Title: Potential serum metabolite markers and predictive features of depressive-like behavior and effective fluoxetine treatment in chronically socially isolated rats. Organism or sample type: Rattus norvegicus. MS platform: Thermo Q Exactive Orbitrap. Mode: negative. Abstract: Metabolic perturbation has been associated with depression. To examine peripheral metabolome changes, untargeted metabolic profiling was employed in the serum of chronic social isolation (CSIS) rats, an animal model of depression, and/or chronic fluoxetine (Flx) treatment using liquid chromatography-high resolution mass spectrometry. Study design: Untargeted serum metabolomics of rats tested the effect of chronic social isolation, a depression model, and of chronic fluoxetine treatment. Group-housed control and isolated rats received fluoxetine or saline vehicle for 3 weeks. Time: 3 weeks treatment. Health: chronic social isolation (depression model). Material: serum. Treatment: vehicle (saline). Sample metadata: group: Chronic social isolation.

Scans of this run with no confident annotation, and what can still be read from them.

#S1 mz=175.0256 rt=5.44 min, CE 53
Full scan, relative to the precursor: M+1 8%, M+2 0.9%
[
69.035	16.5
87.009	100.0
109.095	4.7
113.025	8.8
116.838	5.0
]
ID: Best ion formula, uncertain: C6H7O6-. (p = 0.86).
Fragment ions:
- 113.025: C5H5O3-
- 87.009: C3H3O3-
- 69.035: C4H5O-

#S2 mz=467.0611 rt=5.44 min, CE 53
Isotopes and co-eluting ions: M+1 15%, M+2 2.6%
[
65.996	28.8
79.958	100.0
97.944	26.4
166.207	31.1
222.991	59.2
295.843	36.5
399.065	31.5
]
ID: Likely inorganic or metal-containing ion. This scan alone may not settle the call. (p = 0.78)

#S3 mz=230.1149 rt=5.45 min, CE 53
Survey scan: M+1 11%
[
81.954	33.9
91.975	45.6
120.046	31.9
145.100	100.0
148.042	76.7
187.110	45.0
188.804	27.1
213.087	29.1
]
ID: [M-H]- of C9H17N3O4; best candidate, uncertain: N-acetylhomocitrulline, CC(=O)NC(CCCCNC(N)=O)C(=O)O. Class: Carboxylic acids and derivatives. (p = 0.66).
Ranked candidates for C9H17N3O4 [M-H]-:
- N-acetylhomocitrulline, CC(=O)NC(CCCCNC(N)=O)C(=O)O 0.66
- not listed 0.34
Fragment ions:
- 187.110: C8H15N2O3-
- 148.042: C8H6NO2-
- 145.100: C6H13N2O2-
- 120.046: C7H6NO-

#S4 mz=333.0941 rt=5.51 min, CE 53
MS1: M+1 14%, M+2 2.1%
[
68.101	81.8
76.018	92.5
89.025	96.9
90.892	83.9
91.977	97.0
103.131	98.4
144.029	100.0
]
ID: The ion is C12H17N2O9-. This scan alone may not settle the call. Some main peaks are unassigned, so the spectrum may be mixed.

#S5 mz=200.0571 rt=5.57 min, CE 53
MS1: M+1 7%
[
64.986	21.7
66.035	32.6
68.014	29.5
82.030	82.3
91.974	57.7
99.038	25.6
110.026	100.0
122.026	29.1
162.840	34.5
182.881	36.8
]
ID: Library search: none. No formula scored well.

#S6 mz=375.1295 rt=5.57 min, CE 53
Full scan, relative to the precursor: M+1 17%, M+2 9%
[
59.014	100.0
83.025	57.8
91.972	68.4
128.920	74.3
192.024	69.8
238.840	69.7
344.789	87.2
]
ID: Best ion formula, uncertain: C16H23O10-. This scan alone may not settle the call. Some main peaks are unassigned, so the spectrum may be mixed.

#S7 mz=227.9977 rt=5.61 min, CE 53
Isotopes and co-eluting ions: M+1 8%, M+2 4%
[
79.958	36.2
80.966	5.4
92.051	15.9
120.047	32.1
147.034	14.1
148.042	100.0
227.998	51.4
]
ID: Likely formula C8H7NO5S ([M-H]-, ion C8H6NO5S-). (p = 0.89).
Fragment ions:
- 227.998: precursor
- 148.042: C8H6NO2-
- 147.034: C8H5NO2-•
- 120.047: C7H6NO-
- 92.051: C6H6N-
- 80.966: HO3S-

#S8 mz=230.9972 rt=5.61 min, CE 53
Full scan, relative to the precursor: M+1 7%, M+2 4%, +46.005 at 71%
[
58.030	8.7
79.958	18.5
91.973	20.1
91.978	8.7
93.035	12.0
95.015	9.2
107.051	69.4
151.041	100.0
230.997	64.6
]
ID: Likely formula C8H8O6S ([M-H]-, ion C8H7O6S-). Class: Organic sulfuric acids and derivatives. (p = 0.88).
Ranked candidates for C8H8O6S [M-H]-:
- 2-[4-(sulfooxy)phenyl]acetic acid, O=C(O)Cc1ccc(OS(=O)(=O)O)cc1 0.50
- not listed 0.50
Fragment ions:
- 230.997: precursor
- 151.041: C8H7O3-
- 107.051: C7H7O-
- 95.015: C5H3O2-
- 93.035: C6H5O-

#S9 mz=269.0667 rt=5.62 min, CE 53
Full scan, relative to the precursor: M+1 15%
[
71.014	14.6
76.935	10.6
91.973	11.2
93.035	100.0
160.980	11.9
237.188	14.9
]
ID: The ion is C12H13O7-. This scan alone may not settle the call. (p = 0.92).
Fragment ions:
- 93.035: C6H5O-
- 71.014: C3H3O2-

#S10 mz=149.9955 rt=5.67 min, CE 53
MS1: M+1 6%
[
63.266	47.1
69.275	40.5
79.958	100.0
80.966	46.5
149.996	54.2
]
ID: Likely inorganic or metal-containing ion. This scan alone may not settle the call. (p = 0.78)

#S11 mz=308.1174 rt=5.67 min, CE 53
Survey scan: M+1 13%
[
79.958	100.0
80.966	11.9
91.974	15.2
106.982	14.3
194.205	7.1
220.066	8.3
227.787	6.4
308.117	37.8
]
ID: Best ion formula, uncertain: C12H22NO6S-. (p = 0.60).
Fragment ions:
- 308.117: precursor
- 220.066: C8H14NO4S-
- 80.966: HO3S-

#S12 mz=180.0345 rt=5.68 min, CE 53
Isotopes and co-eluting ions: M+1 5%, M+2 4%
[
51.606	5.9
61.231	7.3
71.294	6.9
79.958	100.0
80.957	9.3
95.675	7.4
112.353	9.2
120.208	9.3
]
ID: Likely inorganic or metal-containing ion. This scan alone may not settle the call. (p = 0.78)

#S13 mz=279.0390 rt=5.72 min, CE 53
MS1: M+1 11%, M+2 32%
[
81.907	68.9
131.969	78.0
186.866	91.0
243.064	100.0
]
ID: Likely inorganic or metal-containing ion. (p = 0.65)

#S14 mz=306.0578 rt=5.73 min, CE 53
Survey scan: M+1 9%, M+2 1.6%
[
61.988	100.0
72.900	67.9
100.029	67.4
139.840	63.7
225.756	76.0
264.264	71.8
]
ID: Likely inorganic or metal-containing ion. (p = 0.65)

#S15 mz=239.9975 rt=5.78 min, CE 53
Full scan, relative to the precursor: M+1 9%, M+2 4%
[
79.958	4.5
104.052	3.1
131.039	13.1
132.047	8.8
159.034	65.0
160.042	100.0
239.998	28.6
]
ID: Best ion formula, uncertain: C9H6NO5S-. (p = 0.81).
Fragment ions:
- 239.998: precursor
- 160.042: C9H6NO2-
- 159.034: C9H5NO2-•
- 132.047: C8H6NO-
- 131.039: C8H5NO-•

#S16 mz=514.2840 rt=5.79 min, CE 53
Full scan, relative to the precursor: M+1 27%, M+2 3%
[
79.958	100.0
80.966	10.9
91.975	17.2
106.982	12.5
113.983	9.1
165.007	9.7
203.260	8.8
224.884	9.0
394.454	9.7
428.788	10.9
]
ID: Best ion formula, uncertain: C26H44NO7S-. (p = 0.51).
Ranked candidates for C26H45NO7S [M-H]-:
- CC(CCC(=O)NCCS(=O)(=O)O)C1CCC2C3CC(O)C4CC(O)CCC4(C)C3CC(O)C12C 0.13
- Taurocholic acid, CC(CCC(=O)NCCS(=O)(=O)O)C1CCC2C3C(O)CC4CC(O)CCC4(C)C3CC(O)C12C 0.08
- CC(CCC(=O)NCCS(=O)(=O)O)C1CCC2C3(O)CCC4CC(O)CCC4(C)C3CC(O)C12C 0.08
- taurohyocholic acid, CC(CCC(=O)NCCS(=O)(=O)O)C1CCC2C3C(O)C(O)C4CC(O)CCC4(C)C3CCC12C 0.03
- not listed 0.68
Fragment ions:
- 106.982: C2H3O3S-
- 80.966: HO3S-

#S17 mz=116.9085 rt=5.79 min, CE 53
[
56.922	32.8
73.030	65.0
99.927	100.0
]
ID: Likely inorganic or metal-containing ion. This scan alone may not settle the call. (p = 0.78) The spectrum may be mixed.

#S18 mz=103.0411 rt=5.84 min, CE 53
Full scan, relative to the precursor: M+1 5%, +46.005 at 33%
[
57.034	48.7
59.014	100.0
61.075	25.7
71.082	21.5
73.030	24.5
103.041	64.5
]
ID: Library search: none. No formula scored well.

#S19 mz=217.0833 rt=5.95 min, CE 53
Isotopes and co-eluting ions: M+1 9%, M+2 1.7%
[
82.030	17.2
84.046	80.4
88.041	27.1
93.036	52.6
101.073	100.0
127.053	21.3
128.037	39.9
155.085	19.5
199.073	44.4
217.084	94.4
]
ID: Best ion formula, uncertain: C8H13N2O5-. (p = 0.60).
Ranked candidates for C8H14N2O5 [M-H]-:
- N-lactoylglutamine, CC(O)C(=O)NC(CCC(N)=O)C(=O)O 0.07
- Alanine glutamate, CC(N)C(=O)NC(CCC(=O)O)C(=O)O 0.05
- not listed 0.88
Fragment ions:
- 217.084: precursor
- 199.073: C8H11N2O4-
- 128.037: C5H6NO3-
- 101.073: C4H9N2O-
- 93.036: C6H5O-
- 88.041: C3H6NO2-
- 84.046: C4H6NO-
- 82.030: C4H4NO-

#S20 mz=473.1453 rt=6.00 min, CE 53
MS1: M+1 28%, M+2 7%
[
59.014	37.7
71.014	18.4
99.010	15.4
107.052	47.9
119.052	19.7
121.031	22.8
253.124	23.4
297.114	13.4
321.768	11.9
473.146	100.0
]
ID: Likely formula C24H26O10 ([M-H]-, ion C24H25O10-). (p = 0.81).
Ranked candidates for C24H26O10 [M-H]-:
- Enterolactone 3''-glucuronide, O=C1OCC(Cc2cccc(OC3OC(C(=O)O)C(O)C(O)C3O)c2)C1Cc1cccc(O)c1 0.46
- Enterolactone 3'-glucuronide, O=C1OCC(Cc2cccc(O)c2)C1Cc1cccc(OC2OC(C(=O)O)C(O)C(O)C2O)c1 0.21
- not listed 0.33
Fragment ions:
- 473.146: precursor
- 297.114: C18H17O4-
- 253.124: C17H17O2-
- 107.052: C7H7O-
- 99.010: C4H3O3-
- 71.014: C3H3O2-
- 59.014: C2H3O2-

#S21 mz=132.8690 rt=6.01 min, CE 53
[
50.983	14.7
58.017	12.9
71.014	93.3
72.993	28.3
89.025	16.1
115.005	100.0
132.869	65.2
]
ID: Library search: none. No formula scored well. The spectrum may be mixed.

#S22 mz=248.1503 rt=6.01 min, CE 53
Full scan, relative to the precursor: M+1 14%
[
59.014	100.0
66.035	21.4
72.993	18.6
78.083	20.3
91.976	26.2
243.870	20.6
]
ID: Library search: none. Candidate ion formulas, none certain: C11H22NO5-, score 0.68. If right, neutral C11H23NO5, [M-H]-. Under C11H22NO5-: assigned ions: 72.993 C2HO3-, 66.035 C4H4N-, 59.014 C2H3O2-.

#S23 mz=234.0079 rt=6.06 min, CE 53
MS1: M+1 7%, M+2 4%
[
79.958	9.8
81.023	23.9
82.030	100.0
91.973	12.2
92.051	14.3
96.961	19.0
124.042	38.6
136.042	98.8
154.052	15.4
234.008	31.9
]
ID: Best ion formula, uncertain: C7H8NO6S-. (p = 0.77).
Fragment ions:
- 234.008: precursor
- 154.052: C7H8NO3-
- 136.042: C7H6NO2-
- 124.042: C6H6NO2-
- 96.961: HO4S-
- 92.051: C6H6N-
- 82.030: C4H4NO-
- 81.023: C4H3NO-•

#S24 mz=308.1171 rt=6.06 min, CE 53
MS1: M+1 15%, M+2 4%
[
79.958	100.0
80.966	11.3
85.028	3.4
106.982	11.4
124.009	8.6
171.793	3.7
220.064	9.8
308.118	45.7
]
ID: Best ion formula, uncertain: C12H22NO6S-. (p = 0.60).
Fragment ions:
- 308.118: precursor
- 124.009: C2H6NO3S-
- 106.982: C2H3O3S-
- 80.966: HO3S-

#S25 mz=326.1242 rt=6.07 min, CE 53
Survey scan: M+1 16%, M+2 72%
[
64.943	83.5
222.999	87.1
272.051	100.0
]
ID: Best ion formula, uncertain: C15H20NO7-. This scan alone may not settle the call. Some main peaks are unassigned, so the spectrum may be mixed.

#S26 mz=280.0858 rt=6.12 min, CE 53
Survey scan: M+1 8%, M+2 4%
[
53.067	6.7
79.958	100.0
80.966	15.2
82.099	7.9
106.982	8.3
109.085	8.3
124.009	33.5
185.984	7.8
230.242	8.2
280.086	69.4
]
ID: Likely calcium adduct ion: CaC12H18NO4-. (p = 0.57)

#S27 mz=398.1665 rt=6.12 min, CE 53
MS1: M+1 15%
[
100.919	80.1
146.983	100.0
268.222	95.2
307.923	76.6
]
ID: Best ion formula, uncertain: C15H28NO11-. Some main peaks are unassigned, so the spectrum may be mixed.

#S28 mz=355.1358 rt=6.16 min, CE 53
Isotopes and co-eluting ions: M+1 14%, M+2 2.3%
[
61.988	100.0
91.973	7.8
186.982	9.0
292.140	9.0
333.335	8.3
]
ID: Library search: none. Candidate ion formulas, none certain: C13H27N2O5S2-, score 0.25; C12H23N2O10-, score 0.11.

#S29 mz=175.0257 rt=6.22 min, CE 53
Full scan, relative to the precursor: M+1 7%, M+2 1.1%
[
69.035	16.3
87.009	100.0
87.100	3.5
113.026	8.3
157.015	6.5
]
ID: Best ion formula, uncertain: C6H7O6-. (p = 0.86).
Fragment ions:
- 157.015: C6H5O5-
- 87.009: C3H3O3-
- 69.035: C4H5O-

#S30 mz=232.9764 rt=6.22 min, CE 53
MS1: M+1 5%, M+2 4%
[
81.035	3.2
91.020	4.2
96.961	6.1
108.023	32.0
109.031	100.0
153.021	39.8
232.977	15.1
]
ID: The ion is C7H5O7S-.
